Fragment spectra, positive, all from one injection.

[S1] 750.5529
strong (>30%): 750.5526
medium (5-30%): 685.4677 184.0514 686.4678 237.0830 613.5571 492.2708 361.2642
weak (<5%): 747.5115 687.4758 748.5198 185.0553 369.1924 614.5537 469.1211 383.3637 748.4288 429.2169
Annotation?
Best ion formula, uncertain: C41H77NNaO9+. Another ion of the same compound would help confirm this. It comes off at 9.3 min.

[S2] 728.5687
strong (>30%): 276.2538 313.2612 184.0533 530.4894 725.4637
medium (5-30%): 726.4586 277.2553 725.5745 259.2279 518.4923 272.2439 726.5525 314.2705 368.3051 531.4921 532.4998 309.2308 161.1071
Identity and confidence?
Probably HexCer 35:2;O3, C41H77NO9, as [M+H]+. It comes off at 9.3 min.

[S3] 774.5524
strong (>30%): 774.5522 [C43H77NNaO9+ (precursor)] 184.0521 [C12H8O2+•]
weak (<5%): 185.0562 771.5288 772.5931 346.2630 772.5132 771.6183 518.4911 [C32H65NNaO2+] 262.2342 500.4736 135.0911 347.2545 733.5084 575.4238 95.0548 612.4960 186.0546
Which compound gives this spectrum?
Probably HexCer 37:4;O3, C43H77NO9, as [M+Na]+. This scan alone may not settle the call. Confidence 0.74. It comes off at 9.4 min.

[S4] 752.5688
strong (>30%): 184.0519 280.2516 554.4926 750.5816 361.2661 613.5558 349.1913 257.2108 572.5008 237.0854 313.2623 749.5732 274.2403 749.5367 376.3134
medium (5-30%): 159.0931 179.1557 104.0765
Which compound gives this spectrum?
Best ion formula, uncertain: C43H78NO9+. Another ion of the same compound would help confirm this. It comes off at 9.4 min.

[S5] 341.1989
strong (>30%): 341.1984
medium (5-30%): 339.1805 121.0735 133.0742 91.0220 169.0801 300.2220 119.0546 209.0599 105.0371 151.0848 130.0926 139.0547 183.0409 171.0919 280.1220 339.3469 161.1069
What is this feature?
Small ions: 171.0919 C11H11N2+, 161.1069 C10H13N2+, 139.0547 C11H7+. It comes off at 9.5 min.

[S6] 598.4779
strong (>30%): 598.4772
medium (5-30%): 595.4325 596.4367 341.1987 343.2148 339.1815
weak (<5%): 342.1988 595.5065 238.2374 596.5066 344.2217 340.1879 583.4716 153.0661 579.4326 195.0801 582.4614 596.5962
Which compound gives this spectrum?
Small ions: 153.0661 C7H9N2O2+. It comes off at 9.9 min.

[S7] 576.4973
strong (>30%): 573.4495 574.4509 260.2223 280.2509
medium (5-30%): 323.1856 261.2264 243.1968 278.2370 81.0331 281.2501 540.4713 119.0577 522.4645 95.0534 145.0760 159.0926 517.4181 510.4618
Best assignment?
Losses from the precursor: 3 H2O to 522.4645. Small ions: 145.0760 C9H9N2+, 81.0331 C5H5O+. It comes off at 9.9 min.

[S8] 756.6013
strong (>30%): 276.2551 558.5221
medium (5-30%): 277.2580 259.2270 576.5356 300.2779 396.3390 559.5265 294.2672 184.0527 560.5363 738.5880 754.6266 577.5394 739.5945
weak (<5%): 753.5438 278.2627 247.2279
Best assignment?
Best ion formula, uncertain: C43H82NO9+. This scan alone may not settle the call. It comes off at 9.9 min.

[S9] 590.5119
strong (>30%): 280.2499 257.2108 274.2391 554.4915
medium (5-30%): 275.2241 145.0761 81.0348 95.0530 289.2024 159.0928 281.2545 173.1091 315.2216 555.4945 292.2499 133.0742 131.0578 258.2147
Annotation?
Small ions: 145.0761 C9H9N2+. It comes off at 10.0 min.

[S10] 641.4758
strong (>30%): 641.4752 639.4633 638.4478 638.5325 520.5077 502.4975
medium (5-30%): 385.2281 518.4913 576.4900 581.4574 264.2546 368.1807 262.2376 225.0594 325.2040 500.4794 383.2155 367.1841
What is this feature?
Unknown. It comes off at 10.2 min.

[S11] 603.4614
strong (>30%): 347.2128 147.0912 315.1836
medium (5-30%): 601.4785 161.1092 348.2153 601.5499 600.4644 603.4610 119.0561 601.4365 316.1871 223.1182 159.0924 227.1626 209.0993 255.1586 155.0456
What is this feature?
Small ions: 155.0456 C6H7N2O3+. It comes off at 10.2 min.

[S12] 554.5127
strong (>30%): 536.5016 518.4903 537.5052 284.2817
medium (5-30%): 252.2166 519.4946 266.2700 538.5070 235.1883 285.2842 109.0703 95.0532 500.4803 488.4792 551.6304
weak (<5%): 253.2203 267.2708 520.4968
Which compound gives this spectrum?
Losses from the precursor: H2O to 536.5016, 2 H2O to 518.4903. It comes off at 10.2 min.

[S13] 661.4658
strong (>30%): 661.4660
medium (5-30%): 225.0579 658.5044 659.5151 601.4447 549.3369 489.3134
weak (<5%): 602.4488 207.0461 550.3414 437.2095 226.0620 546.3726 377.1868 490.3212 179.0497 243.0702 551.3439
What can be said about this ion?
Best ion formula, uncertain: C37H66NaO8+. This scan alone may not settle the call. It comes off at 10.2 min.

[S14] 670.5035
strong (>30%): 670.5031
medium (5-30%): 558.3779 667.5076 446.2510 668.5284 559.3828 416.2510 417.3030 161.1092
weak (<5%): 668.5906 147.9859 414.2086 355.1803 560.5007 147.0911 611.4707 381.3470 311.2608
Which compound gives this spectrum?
No confident match or formula. It comes off at 10.4 min.

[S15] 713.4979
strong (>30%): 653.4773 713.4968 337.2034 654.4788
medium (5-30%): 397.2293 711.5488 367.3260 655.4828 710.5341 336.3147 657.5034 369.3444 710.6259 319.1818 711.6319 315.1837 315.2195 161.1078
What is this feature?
Losses from the precursor: C2H4O2 to 653.4773. Small ions: 161.1078 C10H13N2+. It comes off at 10.5 min.

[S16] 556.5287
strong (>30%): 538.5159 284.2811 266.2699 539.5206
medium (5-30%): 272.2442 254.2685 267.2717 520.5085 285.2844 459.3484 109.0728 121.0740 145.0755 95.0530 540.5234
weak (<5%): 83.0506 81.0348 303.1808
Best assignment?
Losses from the precursor: H2O to 538.5159. Small ions: 145.0755 C9H9N2+. It comes off at 10.5 min.

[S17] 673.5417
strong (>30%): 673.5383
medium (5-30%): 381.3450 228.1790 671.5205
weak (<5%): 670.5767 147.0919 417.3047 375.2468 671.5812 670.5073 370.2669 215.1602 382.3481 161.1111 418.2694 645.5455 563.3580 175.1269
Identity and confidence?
Best ion formula, uncertain: C42H73O6+. This scan alone may not settle the call. It comes off at 10.5 min.

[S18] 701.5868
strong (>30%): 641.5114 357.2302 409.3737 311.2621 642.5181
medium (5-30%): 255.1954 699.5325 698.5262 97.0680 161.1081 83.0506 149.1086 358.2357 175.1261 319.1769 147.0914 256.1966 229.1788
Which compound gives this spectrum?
No annotation. It comes off at 10.6 min.

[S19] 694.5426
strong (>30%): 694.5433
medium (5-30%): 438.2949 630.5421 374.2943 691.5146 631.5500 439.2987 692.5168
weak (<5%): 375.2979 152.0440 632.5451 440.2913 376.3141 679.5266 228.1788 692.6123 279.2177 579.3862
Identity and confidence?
Reads as inorganic or metal-containing ion. This scan alone may not settle the call. Confidence 0.63. It comes off at 10.7 min.

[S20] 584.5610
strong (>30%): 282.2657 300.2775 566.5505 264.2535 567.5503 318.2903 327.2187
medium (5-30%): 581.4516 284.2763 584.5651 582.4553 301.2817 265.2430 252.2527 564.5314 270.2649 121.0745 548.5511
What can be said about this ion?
Losses from the precursor: H2O to 566.5505. It comes off at 10.9 min.

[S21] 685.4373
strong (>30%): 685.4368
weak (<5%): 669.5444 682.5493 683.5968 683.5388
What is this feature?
Ion formula C42H63NaO4P+; adduct and structure open. Another ion of the same compound would help confirm this. It comes off at 11.0 min.

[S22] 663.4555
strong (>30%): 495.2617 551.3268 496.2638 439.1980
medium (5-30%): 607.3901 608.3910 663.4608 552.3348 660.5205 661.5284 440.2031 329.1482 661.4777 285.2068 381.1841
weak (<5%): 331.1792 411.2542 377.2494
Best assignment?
Ion formula C42H64O4P+; adduct and structure open. This scan alone may not settle the call. It comes off at 11.1 min.

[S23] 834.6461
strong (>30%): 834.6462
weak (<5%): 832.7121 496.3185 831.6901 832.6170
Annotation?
Best ion formula, uncertain: C47H89NNaO9+. Another ion of the same compound would help confirm this. It comes off at 11.2 min.

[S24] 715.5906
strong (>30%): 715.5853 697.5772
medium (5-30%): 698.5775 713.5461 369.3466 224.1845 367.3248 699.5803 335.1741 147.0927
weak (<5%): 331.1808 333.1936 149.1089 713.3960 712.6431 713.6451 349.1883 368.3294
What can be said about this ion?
Losses from the precursor: H2O to 697.5772. It comes off at 11.5 min.

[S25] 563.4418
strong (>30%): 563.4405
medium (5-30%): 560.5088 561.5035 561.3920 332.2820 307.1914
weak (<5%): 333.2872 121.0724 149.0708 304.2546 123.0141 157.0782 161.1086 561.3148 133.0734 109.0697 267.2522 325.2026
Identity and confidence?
No confident match or formula. It comes off at 11.6 min.

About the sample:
Source: Sarcophyton trocheliophorum
Acquired on: maXis
Material: soft coral crude extract
Method: C18 reverse phase, ESI positive, maXis
Extract: dichloromethane-methanol (1:1)
Setting: Short Drop-Off
Latitude and longitude as deposited: 7.27 N, 134.53 E
Dataset: Sarcophyton coral samples from Palau
Keywords: Sarcophyton, cembrane, cembranoid, terpene, diterpene, Palau
Accession: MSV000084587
